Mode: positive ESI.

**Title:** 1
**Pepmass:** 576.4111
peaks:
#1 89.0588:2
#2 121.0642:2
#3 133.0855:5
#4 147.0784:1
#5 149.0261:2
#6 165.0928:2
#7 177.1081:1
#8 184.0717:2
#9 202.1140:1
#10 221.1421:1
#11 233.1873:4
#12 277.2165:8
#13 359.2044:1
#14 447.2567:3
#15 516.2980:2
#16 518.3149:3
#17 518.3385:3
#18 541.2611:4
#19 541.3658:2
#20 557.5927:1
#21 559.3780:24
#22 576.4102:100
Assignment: The ion is C30H58NO9+. A better scan would help confirm this. Elutes at 1.2 min.

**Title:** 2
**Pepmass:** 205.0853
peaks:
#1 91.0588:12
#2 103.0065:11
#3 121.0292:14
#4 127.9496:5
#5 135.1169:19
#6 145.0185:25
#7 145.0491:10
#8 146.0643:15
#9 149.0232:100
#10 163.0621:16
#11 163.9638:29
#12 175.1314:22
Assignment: The ion is C12H13O3+. A better scan would help confirm this. Some main peaks are unassigned, so the spectrum may be mixed. Elutes at 1.2 min.

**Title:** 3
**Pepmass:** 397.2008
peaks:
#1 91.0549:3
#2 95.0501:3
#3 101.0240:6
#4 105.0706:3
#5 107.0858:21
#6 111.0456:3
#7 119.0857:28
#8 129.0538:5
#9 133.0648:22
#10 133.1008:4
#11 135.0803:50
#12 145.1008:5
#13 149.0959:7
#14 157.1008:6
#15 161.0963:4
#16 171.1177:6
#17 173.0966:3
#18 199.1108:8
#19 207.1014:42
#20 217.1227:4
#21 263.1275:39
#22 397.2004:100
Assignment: Assigned ions: 263.1275 C15H19O4+, 207.1014 C12H15O3+, 135.0803 C9H11O+. Best ion formula, uncertain: C24H29O5+. (p = 0.58). Elutes at 1.2 min.
Possible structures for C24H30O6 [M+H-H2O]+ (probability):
  Dimethyldibenzylidene sorbitol, Cc1ccc(C2OC3COC(c4ccc(C)c(C)c4)OC3C(C(O)CO)O2)cc1C 0.10
  Cc1cc(C)cc(C2OC3COC(c4cc(C)cc(C)c4)OC3C(C(O)CO)O2)c1 0.03
  something else 0.87

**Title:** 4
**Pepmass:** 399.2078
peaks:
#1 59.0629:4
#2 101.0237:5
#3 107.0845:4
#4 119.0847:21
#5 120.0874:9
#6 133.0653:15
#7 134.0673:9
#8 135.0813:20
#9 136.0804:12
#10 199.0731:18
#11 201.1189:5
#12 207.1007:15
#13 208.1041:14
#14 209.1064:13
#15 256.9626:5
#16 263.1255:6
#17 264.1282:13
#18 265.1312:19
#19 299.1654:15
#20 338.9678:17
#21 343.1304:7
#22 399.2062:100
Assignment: Low-mass fragments fit 135.0813 C9H11O+, 101.0237 C4H5O3+. Elutes at 1.2 min.

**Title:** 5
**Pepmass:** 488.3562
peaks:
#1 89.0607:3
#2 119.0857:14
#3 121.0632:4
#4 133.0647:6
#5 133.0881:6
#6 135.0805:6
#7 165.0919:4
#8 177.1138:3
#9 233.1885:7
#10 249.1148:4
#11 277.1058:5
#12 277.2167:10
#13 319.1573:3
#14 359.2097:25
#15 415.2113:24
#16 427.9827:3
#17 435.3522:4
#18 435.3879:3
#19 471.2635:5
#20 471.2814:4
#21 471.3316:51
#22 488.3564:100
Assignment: [M+NH4]+ of C26H46O7, probably CC(C)(C)CC(C)(C)c1ccc(OCCOCCOCCOCCOCCOCCO)cc1. Class: Benzene and substituted derivatives. A better scan would help confirm this. (p = 0.71). Elutes at 1.2 min.
Possible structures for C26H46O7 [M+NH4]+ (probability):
  CC(C)(C)CC(C)(C)c1ccc(OCCOCCOCCOCCOCCOCCO)cc1 0.71
  something else 0.29

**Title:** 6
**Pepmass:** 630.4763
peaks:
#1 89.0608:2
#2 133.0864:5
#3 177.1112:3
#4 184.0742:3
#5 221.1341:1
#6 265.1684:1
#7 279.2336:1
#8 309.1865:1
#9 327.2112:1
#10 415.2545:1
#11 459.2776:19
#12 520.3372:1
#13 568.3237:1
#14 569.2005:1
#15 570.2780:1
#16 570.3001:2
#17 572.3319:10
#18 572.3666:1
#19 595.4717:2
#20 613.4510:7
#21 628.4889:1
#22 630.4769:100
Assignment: Assigned ions: 613.4510 C31H65O11+, 459.2776 C20H43O11+, 177.1112 C8H17O4+, 133.0864 C6H13O3+. C31H68NO11+; most likely C31H64O11 as [M+NH4]+. No structure assigned. Class: Organooxygen compounds. (p = 0.72). Elutes at 1.2 min.
Possible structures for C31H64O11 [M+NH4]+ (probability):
  CCCCCCCCCCCOCCOCCOCCOCCOCCOCCOCCOCCOCCOCCO 0.48
  CCCCCC(CCCCC)OCCOCCOCCOCCOCCOCCOCCOCCOCCOCCO 0.03
  something else 0.49

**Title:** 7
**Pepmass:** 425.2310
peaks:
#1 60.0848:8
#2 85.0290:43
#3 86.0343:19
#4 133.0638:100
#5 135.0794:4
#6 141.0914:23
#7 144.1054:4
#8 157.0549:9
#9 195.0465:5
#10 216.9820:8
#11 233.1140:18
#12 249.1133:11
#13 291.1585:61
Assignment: Low-mass fragments fit 141.0914 C8H13O2+, 85.0290 C4H5O2+. Elutes at 1.3 min.

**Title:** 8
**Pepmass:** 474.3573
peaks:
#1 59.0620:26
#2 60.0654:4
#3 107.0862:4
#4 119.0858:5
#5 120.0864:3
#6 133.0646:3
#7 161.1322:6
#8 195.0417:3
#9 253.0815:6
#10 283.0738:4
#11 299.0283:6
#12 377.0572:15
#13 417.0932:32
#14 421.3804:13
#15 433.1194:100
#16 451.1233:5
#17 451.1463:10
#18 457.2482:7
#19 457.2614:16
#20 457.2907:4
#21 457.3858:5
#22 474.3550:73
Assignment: Fragment formulas: 161.1322 C12H17+, 119.0858 C9H11+. Best ion formula, uncertain: C29H48NO4+. Some main peaks are unassigned, so the spectrum may be mixed. Elutes at 1.3 min.

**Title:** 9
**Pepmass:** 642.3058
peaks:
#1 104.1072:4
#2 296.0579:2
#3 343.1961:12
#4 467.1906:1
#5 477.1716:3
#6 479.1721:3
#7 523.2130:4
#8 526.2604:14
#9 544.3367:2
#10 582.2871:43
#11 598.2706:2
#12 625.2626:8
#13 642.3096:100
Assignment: [2M+NH4]+ of C19H20O4; probably Benzyl butyl phthalate, CCCCOC(=O)c1ccccc1C(=O)OCc1ccccc1 or a near isomer. Another ion of the same compound would help confirm this. (p = 0.72). Elutes at 1.3 min.

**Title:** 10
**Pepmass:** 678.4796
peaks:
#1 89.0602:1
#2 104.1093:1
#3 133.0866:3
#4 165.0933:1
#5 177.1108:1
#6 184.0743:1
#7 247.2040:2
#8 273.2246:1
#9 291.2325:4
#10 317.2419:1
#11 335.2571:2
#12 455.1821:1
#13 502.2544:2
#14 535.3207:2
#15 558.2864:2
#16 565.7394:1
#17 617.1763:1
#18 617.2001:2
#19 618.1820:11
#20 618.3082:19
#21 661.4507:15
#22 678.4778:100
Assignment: The ion is C35H68NO11+. A better scan would help confirm this. Elutes at 1.3 min.

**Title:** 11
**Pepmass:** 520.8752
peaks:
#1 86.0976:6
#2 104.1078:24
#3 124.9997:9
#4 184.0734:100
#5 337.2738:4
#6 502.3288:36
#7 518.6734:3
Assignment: Low-mass fragments fit 104.1078 C5H14NO+, 86.0976 C5H12N+. Often a marker: 104.1078 (choline); isomers are possible. Elutes at 1.4 min.

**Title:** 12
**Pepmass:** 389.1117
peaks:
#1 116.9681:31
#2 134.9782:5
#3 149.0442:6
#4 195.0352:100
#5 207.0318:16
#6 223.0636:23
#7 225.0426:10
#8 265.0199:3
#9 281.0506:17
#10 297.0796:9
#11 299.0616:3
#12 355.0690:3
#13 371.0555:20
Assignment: No annotation. Elutes at 1.4 min.

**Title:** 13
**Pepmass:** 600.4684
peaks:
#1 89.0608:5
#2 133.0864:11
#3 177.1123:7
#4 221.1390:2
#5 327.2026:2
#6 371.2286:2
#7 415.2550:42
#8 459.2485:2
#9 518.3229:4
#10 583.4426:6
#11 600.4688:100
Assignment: Fragment formulas: 583.4426 C30H63O10+, 415.2550 C18H39O10+, 221.1390 C10H21O5+, 177.1123 C8H17O4+, 133.0864 C6H13O3+, 89.0608 C4H9O2+. [M+NH4]+ of C30H62O10; a weak lead is Polidocanol, CCCCCCCCCCCCOCCOCCOCCOCCOCCOCCOCCOCCOCCO or something close to it. Class: Organooxygen compounds. (p = 0.66). Elutes at 1.6 min.
Possible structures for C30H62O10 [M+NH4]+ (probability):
  Polidocanol, CCCCCCCCCCCCOCCOCCOCCOCCOCCOCCOCCOCCOCCO 0.66
  CCCCCCCCCCC(C)OCCOCCOCCOCCOCCOCCOCCOCCOCCO (in silico) 0.03
  something else 0.31

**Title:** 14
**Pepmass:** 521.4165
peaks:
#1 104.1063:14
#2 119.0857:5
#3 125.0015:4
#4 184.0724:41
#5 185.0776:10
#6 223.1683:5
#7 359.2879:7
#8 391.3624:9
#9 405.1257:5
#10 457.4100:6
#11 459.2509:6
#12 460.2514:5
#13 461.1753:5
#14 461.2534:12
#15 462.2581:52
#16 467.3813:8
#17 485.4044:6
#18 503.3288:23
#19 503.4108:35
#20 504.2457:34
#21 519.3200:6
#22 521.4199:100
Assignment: Low-mass fragments fit 119.0857 C9H11+, 104.1063 C5H14NO+. Often a marker: 104.1063 (choline); isomers are possible. Elutes at 1.7 min.

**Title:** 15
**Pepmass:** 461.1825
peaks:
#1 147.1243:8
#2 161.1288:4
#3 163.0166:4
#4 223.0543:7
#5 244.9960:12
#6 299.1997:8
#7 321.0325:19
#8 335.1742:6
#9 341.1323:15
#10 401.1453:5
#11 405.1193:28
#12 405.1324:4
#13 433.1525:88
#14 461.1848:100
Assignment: Losses from the precursor: C2H4 to 433.1525, C4H8 to 405.1193. Low-mass fragments fit 147.1243 C5H15N4O+. Elutes at 1.7 min.

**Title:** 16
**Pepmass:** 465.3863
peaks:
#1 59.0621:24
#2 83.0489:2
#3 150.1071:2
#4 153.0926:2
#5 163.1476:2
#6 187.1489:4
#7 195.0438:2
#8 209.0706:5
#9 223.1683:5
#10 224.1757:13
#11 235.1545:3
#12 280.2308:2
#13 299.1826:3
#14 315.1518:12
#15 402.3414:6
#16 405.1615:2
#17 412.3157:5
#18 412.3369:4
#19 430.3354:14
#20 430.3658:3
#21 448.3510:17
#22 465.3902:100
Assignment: Low-mass fragments fit 163.1476 C12H19+. Elutes at 1.7 min.

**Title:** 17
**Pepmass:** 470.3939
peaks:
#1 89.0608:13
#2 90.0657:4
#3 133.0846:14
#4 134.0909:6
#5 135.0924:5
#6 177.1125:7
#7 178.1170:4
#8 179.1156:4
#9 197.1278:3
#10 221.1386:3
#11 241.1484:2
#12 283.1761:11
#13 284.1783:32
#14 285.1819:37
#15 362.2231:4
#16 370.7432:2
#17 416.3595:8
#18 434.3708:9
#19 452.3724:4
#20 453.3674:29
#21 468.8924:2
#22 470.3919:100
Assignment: Best ion formula, uncertain: C24H54NO7+. The selected precursor is its M+2 isotope peak. Elutes at 1.7 min.

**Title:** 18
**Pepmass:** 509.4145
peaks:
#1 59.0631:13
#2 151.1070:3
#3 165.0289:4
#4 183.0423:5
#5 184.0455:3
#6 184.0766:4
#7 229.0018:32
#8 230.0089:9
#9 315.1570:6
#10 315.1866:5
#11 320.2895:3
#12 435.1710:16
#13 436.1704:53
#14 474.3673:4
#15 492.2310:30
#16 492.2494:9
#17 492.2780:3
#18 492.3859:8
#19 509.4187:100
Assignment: Best ion formula, uncertain: C26H57N2O7+. Another ion of the same compound would help confirm this. Elutes at 1.7 min.

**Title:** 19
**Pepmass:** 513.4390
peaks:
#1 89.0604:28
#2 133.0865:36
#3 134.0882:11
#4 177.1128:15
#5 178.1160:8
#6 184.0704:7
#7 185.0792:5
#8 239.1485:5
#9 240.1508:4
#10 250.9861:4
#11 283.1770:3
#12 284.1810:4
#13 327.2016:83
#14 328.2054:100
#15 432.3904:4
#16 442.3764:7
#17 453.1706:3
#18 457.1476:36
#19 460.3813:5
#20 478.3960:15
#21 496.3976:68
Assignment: Low-mass fragments fit 133.0865 C6H13O3+, 89.0604 C4H9O2+. Often a marker: 133.0865 (polyethylene glycol unit), 89.0604 (polyethylene glycol unit); isomers are possible. Elutes at 1.8 min.

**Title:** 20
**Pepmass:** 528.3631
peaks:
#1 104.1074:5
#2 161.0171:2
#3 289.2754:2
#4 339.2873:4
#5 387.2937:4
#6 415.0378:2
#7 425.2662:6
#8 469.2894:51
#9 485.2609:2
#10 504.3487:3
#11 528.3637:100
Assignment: Losses from the precursor: C3H9N to 469.2894. Low-mass fragments fit 104.1074 C5H14NO+. Elutes at 1.8 min.

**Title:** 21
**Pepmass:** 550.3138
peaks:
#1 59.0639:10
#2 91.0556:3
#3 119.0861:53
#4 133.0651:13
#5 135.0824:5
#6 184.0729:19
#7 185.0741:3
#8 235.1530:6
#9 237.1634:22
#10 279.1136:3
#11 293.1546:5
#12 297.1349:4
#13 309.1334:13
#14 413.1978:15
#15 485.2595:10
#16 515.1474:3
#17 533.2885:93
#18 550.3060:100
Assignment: Losses from the precursor: NH3 to 533.2885. Low-mass fragments fit 119.0861 C9H11+. Elutes at 1.8 min.

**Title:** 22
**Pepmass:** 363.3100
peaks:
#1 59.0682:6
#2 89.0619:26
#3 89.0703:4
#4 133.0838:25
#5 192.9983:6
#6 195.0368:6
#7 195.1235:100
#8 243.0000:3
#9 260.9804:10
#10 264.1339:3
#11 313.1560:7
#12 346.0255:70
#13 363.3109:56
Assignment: [M+H]+ of C20H42O5; probably 3,6,9,12-Tetraoxatetracosan-1-ol, CCCCCCCCCCCCOCCOCCOCCOCCO or a near isomer. Elutes at 1.8 min.

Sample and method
Method: positive ion mode
Run type: pooled QC
Data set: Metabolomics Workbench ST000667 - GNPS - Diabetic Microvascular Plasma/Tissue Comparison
